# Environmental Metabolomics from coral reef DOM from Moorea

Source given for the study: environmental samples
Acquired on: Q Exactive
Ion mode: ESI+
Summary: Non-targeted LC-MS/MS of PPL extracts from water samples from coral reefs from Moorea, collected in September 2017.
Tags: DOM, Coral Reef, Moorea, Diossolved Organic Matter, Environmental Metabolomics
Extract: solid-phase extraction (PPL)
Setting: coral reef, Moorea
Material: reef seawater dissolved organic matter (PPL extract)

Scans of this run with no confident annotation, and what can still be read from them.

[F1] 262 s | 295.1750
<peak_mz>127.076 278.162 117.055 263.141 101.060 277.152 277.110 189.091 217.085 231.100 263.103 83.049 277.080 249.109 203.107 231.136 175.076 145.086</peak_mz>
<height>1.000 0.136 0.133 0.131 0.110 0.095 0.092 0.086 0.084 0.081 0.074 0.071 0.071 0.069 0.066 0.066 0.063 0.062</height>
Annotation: Low-mass fragments fit 145.086 C7H13O3+, 117.055 C5H9O3+, 101.060 C5H9O2+, 83.049 C5H7O+. No formula scored well. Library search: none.

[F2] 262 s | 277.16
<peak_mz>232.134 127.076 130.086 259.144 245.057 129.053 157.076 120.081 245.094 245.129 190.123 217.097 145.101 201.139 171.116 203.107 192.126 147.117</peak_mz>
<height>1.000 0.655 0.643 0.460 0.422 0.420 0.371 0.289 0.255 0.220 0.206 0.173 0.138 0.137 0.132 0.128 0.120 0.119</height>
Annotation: Low-mass fragments fit 145.101 C11H13+, 130.086 C6H12NO2+, 127.076 C7H11O2+. No formula scored well. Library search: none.

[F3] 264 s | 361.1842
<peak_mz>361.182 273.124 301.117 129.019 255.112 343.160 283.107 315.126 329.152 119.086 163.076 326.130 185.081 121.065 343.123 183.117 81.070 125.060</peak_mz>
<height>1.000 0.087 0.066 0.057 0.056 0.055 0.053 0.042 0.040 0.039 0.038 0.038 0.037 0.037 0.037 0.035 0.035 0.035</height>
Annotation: Low-mass fragments fit 129.019 C5H5O4+, 125.060 C7H9O2+, 121.065 C8H9O+, 119.086 C9H11+, 81.070 C6H9+. No formula scored well. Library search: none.

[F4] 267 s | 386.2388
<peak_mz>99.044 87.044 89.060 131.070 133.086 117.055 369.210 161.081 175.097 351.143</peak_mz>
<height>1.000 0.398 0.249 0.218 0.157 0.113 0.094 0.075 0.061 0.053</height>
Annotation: Low-mass fragments fit 161.081 C7H13O4+, 133.086 C6H13O3+, 131.070 C6H11O3+, 117.055 C5H9O3+, 99.044 C5H7O2+, 89.060 C4H9O2+, 87.044 C4H7O2+. Commonly read as 133.086 (polyethylene glycol unit), 89.060 (polyethylene glycol unit), though other structures fit. No formula scored well. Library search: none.

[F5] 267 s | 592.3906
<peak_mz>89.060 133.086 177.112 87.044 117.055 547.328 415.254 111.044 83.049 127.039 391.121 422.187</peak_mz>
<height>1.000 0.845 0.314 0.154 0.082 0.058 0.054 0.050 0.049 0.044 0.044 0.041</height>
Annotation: Low-mass fragments fit 133.086 C6H13O3+, 117.055 C5H9O3+, 89.060 C4H9O2+, 87.044 C4H7O2+. Commonly read as 133.086 (polyethylene glycol unit), 89.060 (polyethylene glycol unit), though other structures fit. No formula scored well. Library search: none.

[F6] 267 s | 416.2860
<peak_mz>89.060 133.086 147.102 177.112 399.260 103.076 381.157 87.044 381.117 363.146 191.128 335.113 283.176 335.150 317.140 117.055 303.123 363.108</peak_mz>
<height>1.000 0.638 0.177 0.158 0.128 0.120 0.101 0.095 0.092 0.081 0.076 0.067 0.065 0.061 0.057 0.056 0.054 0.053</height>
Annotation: Low-mass fragments fit 147.102 C7H15O3+, 133.086 C6H13O3+, 117.055 C5H9O3+, 103.076 C5H11O2+, 89.060 C4H9O2+, 87.044 C4H7O2+. Commonly read as 133.086 (polyethylene glycol unit), 89.060 (polyethylene glycol unit), though other structures fit. No formula scored well. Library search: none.

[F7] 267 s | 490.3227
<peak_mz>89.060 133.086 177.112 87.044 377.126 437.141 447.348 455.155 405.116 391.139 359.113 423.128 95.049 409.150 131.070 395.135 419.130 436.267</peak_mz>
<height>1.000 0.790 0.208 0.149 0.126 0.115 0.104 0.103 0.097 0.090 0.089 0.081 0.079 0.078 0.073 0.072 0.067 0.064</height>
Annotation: Low-mass fragments fit 133.086 C6H13O3+, 131.070 C6H11O3+, 95.049 C6H7O+, 89.060 C4H9O2+, 87.044 C4H7O2+. Commonly read as 133.086 (polyethylene glycol unit), 89.060 (polyethylene glycol unit), though other structures fit. No formula scored well. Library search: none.

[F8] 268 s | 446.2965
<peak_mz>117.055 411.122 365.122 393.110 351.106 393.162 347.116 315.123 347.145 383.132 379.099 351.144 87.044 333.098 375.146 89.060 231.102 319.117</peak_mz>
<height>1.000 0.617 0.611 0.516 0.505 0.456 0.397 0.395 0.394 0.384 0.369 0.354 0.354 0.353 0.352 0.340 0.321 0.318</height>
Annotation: Low-mass fragments fit 117.055 C5H9O3+, 89.060 C4H9O2+, 87.044 C4H7O2+. Commonly read as 89.060 (polyethylene glycol unit), though other structures fit. No formula scored well. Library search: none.

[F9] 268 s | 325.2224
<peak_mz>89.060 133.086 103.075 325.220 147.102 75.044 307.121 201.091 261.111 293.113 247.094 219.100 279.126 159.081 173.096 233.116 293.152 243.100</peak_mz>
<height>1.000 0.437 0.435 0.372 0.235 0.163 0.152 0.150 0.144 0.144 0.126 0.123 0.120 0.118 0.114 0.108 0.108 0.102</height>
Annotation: Low-mass fragments fit 147.102 C7H15O3+, 133.086 C6H13O3+, 103.075 C5H11O2+, 89.060 C4H9O2+, 75.044 C3H7O2+. Commonly read as 133.086 (polyethylene glycol unit), 89.060 (polyethylene glycol unit), though other structures fit. No formula scored well. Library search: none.

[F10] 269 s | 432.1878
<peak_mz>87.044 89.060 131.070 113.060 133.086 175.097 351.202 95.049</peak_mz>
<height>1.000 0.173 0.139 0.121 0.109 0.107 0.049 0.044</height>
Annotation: Low-mass fragments fit 133.086 C6H13O3+, 131.070 C6H11O3+, 113.060 C6H9O2+, 89.060 C4H9O2+, 87.044 C4H7O2+. Commonly read as 89.060 (polyethylene glycol unit), though other structures fit. No formula scored well. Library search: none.

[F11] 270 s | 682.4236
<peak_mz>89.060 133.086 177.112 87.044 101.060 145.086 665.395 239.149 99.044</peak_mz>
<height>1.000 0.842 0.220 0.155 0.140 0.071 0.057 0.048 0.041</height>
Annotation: Low-mass fragments fit 145.086 C7H13O3+, 133.086 C6H13O3+, 101.060 C5H9O2+, 89.060 C4H9O2+, 87.044 C4H7O2+. Commonly read as 133.086 (polyethylene glycol unit), 89.060 (polyethylene glycol unit), though other structures fit. No formula scored well. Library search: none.

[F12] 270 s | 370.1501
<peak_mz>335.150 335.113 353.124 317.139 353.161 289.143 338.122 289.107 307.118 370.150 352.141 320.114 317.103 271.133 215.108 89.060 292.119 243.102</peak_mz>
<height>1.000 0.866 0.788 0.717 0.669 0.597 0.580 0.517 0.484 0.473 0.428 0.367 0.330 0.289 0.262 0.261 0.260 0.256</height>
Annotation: Low-mass fragments fit 89.060 C4H9O2+. Commonly read as 89.060 (polyethylene glycol unit), though other structures fit. No formula scored well. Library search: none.

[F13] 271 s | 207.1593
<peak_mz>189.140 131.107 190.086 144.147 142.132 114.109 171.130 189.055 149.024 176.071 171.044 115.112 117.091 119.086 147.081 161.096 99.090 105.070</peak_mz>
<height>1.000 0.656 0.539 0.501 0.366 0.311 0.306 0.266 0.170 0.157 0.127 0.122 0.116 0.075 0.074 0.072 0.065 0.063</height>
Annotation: Low-mass fragments fit 131.107 C7H15O2+, 117.091 C6H13O2+. No formula scored well. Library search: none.

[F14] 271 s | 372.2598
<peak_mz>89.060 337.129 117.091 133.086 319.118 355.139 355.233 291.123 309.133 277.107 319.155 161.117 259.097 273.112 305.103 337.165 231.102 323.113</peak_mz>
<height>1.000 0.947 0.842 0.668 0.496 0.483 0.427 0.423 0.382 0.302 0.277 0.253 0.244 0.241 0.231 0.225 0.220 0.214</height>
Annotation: Low-mass fragments fit 161.117 C8H17O3+, 133.086 C6H13O3+, 117.091 C6H13O2+, 89.060 C4H9O2+. Commonly read as 133.086 (polyethylene glycol unit), 89.060 (polyethylene glycol unit), though other structures fit. No formula scored well. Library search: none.

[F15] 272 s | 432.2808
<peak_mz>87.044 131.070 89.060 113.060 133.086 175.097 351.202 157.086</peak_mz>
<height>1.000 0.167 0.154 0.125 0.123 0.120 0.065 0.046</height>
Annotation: Low-mass fragments fit 133.086 C6H13O3+, 131.070 C6H11O3+, 113.060 C6H9O2+, 89.060 C4H9O2+, 87.044 C4H7O2+. Commonly read as 89.060 (polyethylene glycol unit), though other structures fit. No formula scored well. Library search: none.

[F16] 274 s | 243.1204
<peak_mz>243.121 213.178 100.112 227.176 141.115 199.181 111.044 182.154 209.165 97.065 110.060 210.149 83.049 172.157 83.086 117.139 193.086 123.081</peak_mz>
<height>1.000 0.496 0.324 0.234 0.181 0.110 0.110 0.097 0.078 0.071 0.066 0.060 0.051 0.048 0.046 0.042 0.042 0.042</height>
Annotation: Low-mass fragments fit 110.060 C6H8NO+, 100.112 C6H14N+, 83.086 C6H11+. No formula scored well. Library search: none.

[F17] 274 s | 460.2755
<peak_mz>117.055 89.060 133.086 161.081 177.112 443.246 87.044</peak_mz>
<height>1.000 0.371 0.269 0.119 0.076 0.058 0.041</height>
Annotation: Low-mass fragments fit 161.081 C7H13O4+, 133.086 C6H13O3+, 117.055 C5H9O3+, 89.060 C4H9O2+. Commonly read as 133.086 (polyethylene glycol unit), 89.060 (polyethylene glycol unit), though other structures fit. No formula scored well. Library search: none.

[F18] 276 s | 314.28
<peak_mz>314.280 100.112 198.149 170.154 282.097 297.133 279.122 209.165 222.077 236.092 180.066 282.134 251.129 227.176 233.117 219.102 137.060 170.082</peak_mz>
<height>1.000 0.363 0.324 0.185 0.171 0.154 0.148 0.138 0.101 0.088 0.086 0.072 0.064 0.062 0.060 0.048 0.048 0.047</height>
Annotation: Low-mass fragments fit 170.154 C10H20NO+, 100.112 C6H14N+. No formula scored well. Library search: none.

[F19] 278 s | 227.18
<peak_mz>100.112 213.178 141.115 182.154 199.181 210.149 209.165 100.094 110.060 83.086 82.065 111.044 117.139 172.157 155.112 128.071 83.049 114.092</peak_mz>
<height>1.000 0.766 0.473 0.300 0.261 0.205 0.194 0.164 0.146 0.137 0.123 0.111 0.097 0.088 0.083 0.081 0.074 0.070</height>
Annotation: Low-mass fragments fit 83.086 C6H11+. No formula scored well. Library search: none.

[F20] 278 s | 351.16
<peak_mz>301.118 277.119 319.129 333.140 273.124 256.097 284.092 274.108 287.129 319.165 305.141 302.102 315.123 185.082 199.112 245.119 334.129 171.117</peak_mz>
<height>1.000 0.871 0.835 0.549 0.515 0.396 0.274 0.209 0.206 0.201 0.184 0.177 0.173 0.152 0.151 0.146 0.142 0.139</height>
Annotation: Reads as calcium adduct ion (CaC16H27N2O4+). Estimated probability 0.57.

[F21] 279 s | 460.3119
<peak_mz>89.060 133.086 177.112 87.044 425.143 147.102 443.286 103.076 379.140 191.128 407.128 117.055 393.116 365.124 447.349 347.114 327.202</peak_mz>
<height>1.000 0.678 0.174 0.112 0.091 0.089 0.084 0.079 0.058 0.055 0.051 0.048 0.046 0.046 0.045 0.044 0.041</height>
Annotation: Low-mass fragments fit 147.102 C7H15O3+, 133.086 C6H13O3+, 103.076 C5H11O2+, 89.060 C4H9O2+, 87.044 C4H7O2+. Commonly read as 133.086 (polyethylene glycol unit), 89.060 (polyethylene glycol unit), though other structures fit. No formula scored well. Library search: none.

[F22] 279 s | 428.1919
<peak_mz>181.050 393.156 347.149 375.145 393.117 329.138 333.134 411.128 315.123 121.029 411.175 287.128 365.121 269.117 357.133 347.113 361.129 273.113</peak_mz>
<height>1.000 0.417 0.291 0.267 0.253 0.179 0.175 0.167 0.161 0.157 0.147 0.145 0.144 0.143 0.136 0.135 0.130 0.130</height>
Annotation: No formula scored well. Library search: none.

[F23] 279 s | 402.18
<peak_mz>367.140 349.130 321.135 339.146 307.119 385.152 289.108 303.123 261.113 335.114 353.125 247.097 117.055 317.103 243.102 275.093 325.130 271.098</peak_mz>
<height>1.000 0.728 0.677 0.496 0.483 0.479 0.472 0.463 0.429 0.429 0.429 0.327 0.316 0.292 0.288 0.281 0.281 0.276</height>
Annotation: Reads as calcium adduct ion (CaC17H32NO7+). Estimated probability 0.85.

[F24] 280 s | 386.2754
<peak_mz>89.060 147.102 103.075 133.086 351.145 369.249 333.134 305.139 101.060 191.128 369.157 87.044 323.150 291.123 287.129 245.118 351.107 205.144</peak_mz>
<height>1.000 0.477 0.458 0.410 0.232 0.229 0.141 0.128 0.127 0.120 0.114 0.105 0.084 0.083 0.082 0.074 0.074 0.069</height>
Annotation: Low-mass fragments fit 147.102 C7H15O3+, 133.086 C6H13O3+, 103.075 C5H11O2+, 101.060 C5H9O2+, 89.060 C4H9O2+, 87.044 C4H7O2+. Commonly read as 133.086 (polyethylene glycol unit), 89.060 (polyethylene glycol unit), though other structures fit. No formula scored well. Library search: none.

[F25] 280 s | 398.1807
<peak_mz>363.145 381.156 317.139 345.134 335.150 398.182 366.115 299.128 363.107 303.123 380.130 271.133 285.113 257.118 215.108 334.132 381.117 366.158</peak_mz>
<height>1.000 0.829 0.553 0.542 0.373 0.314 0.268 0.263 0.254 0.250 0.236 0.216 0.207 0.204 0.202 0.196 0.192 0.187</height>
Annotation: No formula scored well. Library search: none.
